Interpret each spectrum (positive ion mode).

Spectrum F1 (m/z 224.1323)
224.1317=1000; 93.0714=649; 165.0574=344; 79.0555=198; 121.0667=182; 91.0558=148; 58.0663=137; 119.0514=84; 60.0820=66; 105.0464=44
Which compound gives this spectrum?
Mass differences fit C3H9N to 165.0574. Small ions: 60.0820 C3H10N+, 58.0663 C3H8N+. No formula scored well. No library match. It comes off at 3.6 min.

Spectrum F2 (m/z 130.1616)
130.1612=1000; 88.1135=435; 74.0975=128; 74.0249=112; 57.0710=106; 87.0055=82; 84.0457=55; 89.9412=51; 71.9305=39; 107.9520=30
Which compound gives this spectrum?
Mass differences fit C3H6 to 88.1135. Small ions: 74.0975 C4H12N+, 57.0710 C4H9+. No formula scored well. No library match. It comes off at 3.6 min.

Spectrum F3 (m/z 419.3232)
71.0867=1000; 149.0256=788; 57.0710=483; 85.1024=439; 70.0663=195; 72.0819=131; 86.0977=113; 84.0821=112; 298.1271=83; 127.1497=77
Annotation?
Small ions: 86.0977 C5H12N+, 85.1024 C6H13+, 72.0819 C4H10N+, 71.0867 C5H11+, 70.0663 C4H8N+, 57.0710 C4H9+. No formula scored well. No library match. It comes off at 3.6 min.

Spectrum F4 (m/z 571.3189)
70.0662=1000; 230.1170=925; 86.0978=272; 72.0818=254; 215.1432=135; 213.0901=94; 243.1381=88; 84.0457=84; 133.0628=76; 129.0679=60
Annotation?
Small ions: 84.0457 C4H6NO+, 72.0818 C4H10N+, 70.0662 C4H8N+. No formula scored well. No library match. It comes off at 3.6 min.

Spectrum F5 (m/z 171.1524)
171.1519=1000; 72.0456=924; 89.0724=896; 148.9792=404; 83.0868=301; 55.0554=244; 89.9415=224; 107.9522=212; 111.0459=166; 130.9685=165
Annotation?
Small ions: 83.0868 C6H11+. No formula scored well. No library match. It comes off at 3.6 min.

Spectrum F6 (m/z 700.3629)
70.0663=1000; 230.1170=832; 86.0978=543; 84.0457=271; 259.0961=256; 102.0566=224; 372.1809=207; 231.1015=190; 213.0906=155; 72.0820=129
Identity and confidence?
Small ions: 84.0457 C4H6NO+, 72.0820 C4H10N+, 70.0663 C4H8N+. No formula scored well. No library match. It comes off at 3.6 min.

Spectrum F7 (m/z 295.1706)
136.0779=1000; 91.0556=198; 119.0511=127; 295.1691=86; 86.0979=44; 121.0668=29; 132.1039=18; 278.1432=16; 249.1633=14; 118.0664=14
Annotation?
No formula scored well. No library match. It comes off at 3.7 min.

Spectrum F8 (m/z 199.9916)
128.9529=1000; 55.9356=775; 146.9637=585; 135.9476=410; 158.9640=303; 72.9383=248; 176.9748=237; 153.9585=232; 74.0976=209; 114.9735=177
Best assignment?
Likely inorganic or metal-containing ion. (p = 0.80). It comes off at 3.7 min.

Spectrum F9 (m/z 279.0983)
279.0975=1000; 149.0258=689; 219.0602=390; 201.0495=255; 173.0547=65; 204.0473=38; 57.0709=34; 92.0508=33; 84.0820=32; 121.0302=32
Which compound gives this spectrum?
Ion formula probably C13H15N2O5+. The call may need more than this one scan. (p = 0.54). It comes off at 3.7 min.
Annotated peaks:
- 57.0709 = C4H9+
- 84.0820 = C5H10N+
- 173.0547 = C6H9N2O4+
- 201.0495 = C7H9N2O5+ (C6H6 lost)
- 279.0975 = precursor

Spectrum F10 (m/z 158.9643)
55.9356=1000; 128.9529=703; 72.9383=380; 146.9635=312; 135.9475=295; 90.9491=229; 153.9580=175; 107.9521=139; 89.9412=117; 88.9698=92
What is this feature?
Likely inorganic or metal-containing ion. (p = 0.80). It comes off at 3.7 min.

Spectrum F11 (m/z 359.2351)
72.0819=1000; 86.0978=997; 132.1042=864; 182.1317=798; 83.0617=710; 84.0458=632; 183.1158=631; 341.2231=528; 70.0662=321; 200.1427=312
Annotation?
Mass differences fit H2O to 341.2231. Small ions: 72.0819 C4H10N+, 70.0662 C4H8N+. No formula scored well. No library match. It comes off at 3.7 min.

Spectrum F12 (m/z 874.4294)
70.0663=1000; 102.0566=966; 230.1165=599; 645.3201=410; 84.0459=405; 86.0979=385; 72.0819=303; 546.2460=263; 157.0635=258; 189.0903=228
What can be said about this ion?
Small ions: 72.0819 C4H10N+, 70.0663 C4H8N+. No formula scored well. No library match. It comes off at 3.7 min.

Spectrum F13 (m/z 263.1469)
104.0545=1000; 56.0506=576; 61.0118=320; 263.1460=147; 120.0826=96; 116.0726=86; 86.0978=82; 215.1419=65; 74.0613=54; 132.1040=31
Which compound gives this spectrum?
Small ions: 56.0506 C3H6N+. No formula scored well. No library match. It comes off at 3.7 min.

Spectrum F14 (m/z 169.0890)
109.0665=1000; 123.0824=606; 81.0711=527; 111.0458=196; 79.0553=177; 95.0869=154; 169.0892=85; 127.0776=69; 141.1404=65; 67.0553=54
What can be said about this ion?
Mass differences fit CH2O2 to 123.0824, C2H4O2 to 109.0665. Small ions: 81.0711 C6H9+. No formula scored well. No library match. It comes off at 3.7 min.

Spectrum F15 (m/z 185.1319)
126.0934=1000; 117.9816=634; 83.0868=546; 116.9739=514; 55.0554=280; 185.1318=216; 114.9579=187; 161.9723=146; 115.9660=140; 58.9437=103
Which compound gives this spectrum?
Small ions: 83.0868 C6H11+, 55.0554 C4H7+. No formula scored well. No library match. It comes off at 3.7 min.

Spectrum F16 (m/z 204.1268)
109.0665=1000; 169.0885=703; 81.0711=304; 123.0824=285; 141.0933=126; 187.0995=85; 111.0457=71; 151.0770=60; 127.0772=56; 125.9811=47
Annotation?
Mass differences fit H2O + NH3 to 169.0885. Small ions: 81.0711 C6H9+. No formula scored well. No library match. It comes off at 3.7 min.

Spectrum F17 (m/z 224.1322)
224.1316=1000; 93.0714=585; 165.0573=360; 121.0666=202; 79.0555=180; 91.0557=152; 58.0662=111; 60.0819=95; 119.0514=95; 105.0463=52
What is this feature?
Mass differences fit C3H9N to 165.0573. Small ions: 60.0819 C3H10N+, 58.0662 C3H8N+. No formula scored well. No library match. It comes off at 3.7 min.

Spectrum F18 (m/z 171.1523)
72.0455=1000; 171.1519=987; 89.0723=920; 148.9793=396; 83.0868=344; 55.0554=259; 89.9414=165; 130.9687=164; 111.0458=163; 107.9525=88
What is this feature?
Small ions: 83.0868 C6H11+, 72.0455 C3H6NO+, 55.0554 C4H7+. No formula scored well. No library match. It comes off at 3.7 min.

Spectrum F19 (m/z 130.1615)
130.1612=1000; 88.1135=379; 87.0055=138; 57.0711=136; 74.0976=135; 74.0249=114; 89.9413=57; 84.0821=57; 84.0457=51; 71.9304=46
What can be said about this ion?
Mass differences fit C3H6 to 88.1135, C4H8 to 74.0976. Small ions: 74.0976 C4H12N+, 57.0711 C4H9+. No formula scored well. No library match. It comes off at 3.7 min.

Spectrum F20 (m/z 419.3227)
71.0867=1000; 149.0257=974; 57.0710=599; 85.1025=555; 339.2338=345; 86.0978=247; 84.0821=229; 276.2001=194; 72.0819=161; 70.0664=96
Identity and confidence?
Small ions: 84.0821 C5H10N+, 72.0819 C4H10N+, 71.0867 C5H11+, 70.0664 C4H8N+, 57.0710 C4H9+. No formula scored well. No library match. It comes off at 3.7 min.

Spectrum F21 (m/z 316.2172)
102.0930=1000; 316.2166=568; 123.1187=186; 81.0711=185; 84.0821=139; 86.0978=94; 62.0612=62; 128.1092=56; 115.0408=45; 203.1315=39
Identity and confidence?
Small ions: 86.0978 C5H12N+, 84.0821 C5H10N+, 81.0711 C6H9+, 62.0612 C2H8NO+. No formula scored well. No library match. It comes off at 3.7 min.

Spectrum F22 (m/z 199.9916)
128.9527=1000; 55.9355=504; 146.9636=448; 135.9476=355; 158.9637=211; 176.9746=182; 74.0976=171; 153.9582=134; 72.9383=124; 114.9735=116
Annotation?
Likely inorganic or metal-containing ion. (p = 0.80). It comes off at 3.7 min.

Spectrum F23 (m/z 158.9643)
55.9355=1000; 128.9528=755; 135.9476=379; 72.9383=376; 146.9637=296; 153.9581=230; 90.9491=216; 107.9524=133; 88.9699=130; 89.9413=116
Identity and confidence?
Likely inorganic or metal-containing ion. (p = 0.80). It comes off at 3.7 min.

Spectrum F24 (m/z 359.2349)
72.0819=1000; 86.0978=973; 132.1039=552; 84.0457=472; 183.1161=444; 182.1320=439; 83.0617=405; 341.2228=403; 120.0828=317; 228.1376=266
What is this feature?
Mass differences fit H2O to 341.2228. Small ions: 72.0819 C4H10N+. No formula scored well. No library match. It comes off at 3.7 min.

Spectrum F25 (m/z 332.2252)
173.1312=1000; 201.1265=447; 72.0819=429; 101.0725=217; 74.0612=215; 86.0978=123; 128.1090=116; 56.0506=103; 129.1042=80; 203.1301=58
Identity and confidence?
Small ions: 74.0612 C3H8NO+, 72.0819 C4H10N+, 56.0506 C3H6N+. Tentative formulas, best first: C20H30NO3+ 0.20. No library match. It comes off at 3.7 min.

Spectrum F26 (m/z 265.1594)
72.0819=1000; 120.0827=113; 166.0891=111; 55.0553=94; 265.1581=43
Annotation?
Ion formula probably C11H25N2O3S+. (p = 0.57). It comes off at 3.7 min.
Annotated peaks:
- 55.0553 = C4H7+
- 72.0819 = C4H10N+
- 166.0891 = C6H16NO2S+ (C5H9NO lost)
- 265.1581 = precursor

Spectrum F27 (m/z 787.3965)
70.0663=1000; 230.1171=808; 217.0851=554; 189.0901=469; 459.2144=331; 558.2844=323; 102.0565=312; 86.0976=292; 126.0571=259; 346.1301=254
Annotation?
Small ions: 86.0976 C5H12N+, 70.0663 C4H8N+. No formula scored well. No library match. It comes off at 3.7 min.

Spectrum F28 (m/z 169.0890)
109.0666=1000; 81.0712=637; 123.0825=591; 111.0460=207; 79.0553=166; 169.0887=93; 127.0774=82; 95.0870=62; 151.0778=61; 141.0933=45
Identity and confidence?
Mass differences fit CH2O2 to 123.0825, C2H4O2 to 109.0666. Small ions: 81.0712 C6H9+, 79.0553 C6H7+. No formula scored well. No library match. It comes off at 3.8 min.

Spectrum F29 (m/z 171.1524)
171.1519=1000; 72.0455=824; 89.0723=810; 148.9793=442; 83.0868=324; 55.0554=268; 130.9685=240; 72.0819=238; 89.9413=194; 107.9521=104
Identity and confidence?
Small ions: 83.0868 C6H11+, 55.0554 C4H7+. No formula scored well. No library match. It comes off at 3.8 min.

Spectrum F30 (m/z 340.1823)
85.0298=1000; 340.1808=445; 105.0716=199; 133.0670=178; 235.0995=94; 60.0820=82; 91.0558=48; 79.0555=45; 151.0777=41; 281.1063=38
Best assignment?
Ion formula probably C14H27N3NaO5+. This ion alone may not settle the call. It comes off at 3.8 min.

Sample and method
Sample origin: Mus musculus
Instrument: Q Exactive
Study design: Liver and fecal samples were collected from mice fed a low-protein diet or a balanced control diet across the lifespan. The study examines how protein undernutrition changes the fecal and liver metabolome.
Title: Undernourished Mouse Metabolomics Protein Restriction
